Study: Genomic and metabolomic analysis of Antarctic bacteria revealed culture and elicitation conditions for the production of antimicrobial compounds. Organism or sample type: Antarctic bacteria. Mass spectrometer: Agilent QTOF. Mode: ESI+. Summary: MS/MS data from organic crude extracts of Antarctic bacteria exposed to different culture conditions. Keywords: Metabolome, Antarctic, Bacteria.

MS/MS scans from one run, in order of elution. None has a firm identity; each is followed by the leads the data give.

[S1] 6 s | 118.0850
ABUNDANT: m/z 55.9335 / 57.9797 / 58.0641 [C3H8N+]
LESS ABUNDANT: m/z 72.9351
Interpretation: Best ion formula, uncertain: C5H12NO2+. Confidence 0.88.

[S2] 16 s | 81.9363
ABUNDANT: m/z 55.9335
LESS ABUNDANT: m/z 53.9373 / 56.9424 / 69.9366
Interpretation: Reads as inorganic or metal-containing ion. Confidence 0.80.

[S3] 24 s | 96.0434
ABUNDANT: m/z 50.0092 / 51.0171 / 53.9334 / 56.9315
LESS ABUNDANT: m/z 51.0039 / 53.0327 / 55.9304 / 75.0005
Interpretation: Best ion formula, uncertain: C5H6NO+. A better scan would help confirm this. Some main peaks are unassigned, so the spectrum may be mixed.
